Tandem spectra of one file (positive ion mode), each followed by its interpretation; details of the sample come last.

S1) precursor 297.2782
#1 265.2520(62) [C18H33O+ (loss of CH4O)]
#2 247.2415(82) [C18H31+ (loss of CH6O2)]
#3 163.1477(19) [C12H19+ (loss of C7H18O2)]
#4 149.1322(34) [C11H17+ (loss of C8H20O2)]
#5 135.1165(47) [C10H15+ (loss of C9H22O2)]
#6 121.1009(49) [C9H13+ (loss of C10H24O2)]
#7 111.1165(23) [C8H15+ (loss of C11H22O2)]
#8 111.0802(18) [C7H11O+ (loss of C12H26O)]
#9 109.1009(30) [C8H13+ (loss of C11H24O2)]
#10 107.0853(38) [C8H11+ (loss of C11H26O2)]
#11 97.1010(51) [C7H13+]
#12 97.0646(30) [C6H9O+]
#13 95.0853(63) [C7H11+]
#14 93.0697(42) [C7H9+]
#15 83.0853(59) [C6H11+]
#16 81.0697(66) [C6H9+]
#17 79.0541(26) [C6H7+]
#18 71.0854(32) [C5H11+]
#19 69.0698(100) [C5H9+]
#20 67.0542(40) [C5H7+]
#21 57.0701(53) [C4H9+]
#22 55.0544(61) [C4H7+]
What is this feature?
A weak lead: FA 18:1 methyl ester, C19H36O2, [M+H]+. Retention time: 375 s.

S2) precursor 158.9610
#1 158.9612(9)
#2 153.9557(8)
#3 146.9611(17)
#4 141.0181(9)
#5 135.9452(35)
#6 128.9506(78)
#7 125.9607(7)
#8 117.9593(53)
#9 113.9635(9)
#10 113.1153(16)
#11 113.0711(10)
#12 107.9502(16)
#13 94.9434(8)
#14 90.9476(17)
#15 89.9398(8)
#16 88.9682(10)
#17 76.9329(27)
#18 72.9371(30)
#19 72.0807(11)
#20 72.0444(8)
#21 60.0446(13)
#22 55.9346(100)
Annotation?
Likely iron adduct ion: FeC3H5NO3+. Retention time: 367 s.

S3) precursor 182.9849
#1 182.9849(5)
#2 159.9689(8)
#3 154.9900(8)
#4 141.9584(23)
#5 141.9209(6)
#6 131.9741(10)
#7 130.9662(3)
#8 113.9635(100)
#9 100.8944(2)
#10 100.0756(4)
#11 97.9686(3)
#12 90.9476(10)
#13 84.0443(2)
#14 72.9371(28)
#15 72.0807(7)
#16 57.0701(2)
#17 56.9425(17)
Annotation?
Likely inorganic or metal-containing ion. Retention time: 368 s.

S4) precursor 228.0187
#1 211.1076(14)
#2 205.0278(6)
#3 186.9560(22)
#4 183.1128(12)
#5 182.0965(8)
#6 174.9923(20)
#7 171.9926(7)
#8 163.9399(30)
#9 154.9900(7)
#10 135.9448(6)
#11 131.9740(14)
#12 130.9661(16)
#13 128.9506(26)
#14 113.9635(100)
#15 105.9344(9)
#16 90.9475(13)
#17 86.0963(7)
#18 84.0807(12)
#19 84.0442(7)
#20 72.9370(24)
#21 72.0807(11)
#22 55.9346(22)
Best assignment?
Likely inorganic or metal-containing ion. Retention time: 376 s.

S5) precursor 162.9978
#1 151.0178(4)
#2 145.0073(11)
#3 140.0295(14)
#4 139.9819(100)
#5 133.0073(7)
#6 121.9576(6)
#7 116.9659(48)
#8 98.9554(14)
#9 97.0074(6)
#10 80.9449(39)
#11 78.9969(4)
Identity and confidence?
Likely inorganic or metal-containing ion. A better scan would help confirm this. Retention time: 375 s.

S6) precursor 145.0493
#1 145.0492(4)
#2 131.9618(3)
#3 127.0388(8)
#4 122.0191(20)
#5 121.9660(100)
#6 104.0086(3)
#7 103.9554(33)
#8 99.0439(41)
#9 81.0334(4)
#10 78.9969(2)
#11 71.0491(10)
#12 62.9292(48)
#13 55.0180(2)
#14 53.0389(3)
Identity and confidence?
The ion is C6H9O4+. Much of the strong signal is not assigned to this ion. Retention time: 368 s.

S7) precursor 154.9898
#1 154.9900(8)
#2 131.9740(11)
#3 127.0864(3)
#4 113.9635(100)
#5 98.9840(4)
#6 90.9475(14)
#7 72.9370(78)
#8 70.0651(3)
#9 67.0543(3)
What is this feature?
Likely inorganic or metal-containing ion. Retention time: 367 s.

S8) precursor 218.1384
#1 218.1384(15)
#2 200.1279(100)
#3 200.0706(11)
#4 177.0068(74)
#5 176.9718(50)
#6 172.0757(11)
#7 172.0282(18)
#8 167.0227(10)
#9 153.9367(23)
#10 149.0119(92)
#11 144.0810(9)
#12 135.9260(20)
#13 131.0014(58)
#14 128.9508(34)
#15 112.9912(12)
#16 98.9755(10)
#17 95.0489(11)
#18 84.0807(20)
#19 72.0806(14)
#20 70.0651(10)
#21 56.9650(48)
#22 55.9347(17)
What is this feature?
The ion is C10H20NO4+. A better scan would help confirm this. Much of the strong signal is not assigned to this ion. Retention time: 368 s.

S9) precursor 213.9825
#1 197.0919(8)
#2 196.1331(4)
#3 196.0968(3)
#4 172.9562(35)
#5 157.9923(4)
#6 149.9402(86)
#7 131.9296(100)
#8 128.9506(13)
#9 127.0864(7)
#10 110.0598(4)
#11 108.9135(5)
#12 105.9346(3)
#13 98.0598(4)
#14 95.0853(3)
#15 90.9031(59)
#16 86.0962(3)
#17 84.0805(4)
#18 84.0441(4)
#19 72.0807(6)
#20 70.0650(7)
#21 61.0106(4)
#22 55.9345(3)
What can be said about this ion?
Likely inorganic or metal-containing ion. Retention time: 371 s.

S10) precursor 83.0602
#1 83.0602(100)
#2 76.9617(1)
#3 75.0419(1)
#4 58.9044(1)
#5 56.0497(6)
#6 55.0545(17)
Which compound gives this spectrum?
The ion is C4H7N2+. Retention time: 367 s.

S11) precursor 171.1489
#1 171.1489(83) [precursor]
#2 148.0182(14)
#3 143.1174(6) [C7H15N2O+ (loss of C2H4)]
#4 130.0497(70)
#5 130.0078(35)
#6 129.9343(6)
#7 126.0911(7) [C7H12NO+ (loss of C2H7N)]
#8 120.0233(18)
#9 102.0129(6)
#10 98.0964(8) [C6H12N+ (loss of C3H7NO)]
#11 97.0647(8) [C6H9O+ (loss of C3H10N2)]
#12 97.0075(31)
#13 89.0708(72) [C3H9N2O+ (loss of C6H10)]
#14 88.9524(23)
#15 86.0962(8) [C5H12N+ (loss of C4H7NO)]
#16 84.0443(100) [C4H6NO+ (loss of C5H13N)]
#17 83.0854(20) [C6H11+ (loss of C3H8N2O)]
#18 78.9970(15)
#19 72.0807(23) [C4H10N+ (loss of C5H9NO)]
#20 72.0443(83) [C3H6NO+ (loss of C6H13N)]
#21 68.9520(6)
#22 55.0545(22) [C4H7+ (loss of C5H12N2O)]
Identity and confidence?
C9H19N2O+; most likely C9H18N2O as [M+H]+. No structure assigned. Retention time: 370 s.
Ranked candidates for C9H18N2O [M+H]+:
  3-Cyclohexyl-1,1-dimethylurea, CN(C)C(=O)NC1CCCCC1 0.39
  not listed 0.61

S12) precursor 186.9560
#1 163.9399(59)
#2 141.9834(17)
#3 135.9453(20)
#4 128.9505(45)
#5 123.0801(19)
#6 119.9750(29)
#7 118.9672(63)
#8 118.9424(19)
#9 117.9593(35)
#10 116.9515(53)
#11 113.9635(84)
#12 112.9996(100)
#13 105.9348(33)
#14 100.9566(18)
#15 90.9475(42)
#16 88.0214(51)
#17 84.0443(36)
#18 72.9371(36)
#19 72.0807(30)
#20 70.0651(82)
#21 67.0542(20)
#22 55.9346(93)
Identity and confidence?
Likely inorganic or metal-containing ion. Retention time: 371 s.

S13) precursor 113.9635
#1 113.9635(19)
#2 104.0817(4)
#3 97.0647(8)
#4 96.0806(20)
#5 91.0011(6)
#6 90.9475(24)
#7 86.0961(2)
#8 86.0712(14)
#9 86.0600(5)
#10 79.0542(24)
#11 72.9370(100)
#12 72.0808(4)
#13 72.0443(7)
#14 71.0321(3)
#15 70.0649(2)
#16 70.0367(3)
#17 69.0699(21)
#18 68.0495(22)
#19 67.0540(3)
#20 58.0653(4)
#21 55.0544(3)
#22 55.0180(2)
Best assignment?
Likely iron adduct ion: FeC2H4NO+. Retention time: 374 s.

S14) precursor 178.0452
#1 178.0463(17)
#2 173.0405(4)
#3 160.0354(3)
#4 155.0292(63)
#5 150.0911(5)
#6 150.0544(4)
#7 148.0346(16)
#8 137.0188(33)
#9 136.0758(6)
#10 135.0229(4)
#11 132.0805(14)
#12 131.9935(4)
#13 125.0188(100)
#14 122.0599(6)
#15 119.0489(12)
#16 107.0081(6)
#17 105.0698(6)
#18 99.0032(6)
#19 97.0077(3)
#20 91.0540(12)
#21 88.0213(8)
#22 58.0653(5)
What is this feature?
Precursor loses CH2O to 148.0346. Fragments with one fitting formula: 105.0698 C8H9+. Retention time: 369 s.

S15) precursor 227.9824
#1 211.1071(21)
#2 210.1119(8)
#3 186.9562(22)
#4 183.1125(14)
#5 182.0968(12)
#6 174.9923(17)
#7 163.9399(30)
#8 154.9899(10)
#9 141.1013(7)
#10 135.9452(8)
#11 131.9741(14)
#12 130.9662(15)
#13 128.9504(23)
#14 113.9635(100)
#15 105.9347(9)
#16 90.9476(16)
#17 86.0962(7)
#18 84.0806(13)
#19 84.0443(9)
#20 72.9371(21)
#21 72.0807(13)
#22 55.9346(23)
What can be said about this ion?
Likely inorganic or metal-containing ion. Retention time: 372 s.

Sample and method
Organism or sample type: Mus musculus
Acquired on: Q Exactive
Health: Chagas disease (infected)
Material: stomach tissue
Stomach position: left
Time: 89 days
Method: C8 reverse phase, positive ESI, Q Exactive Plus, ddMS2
Study: Mice GIMap Stomach Positive
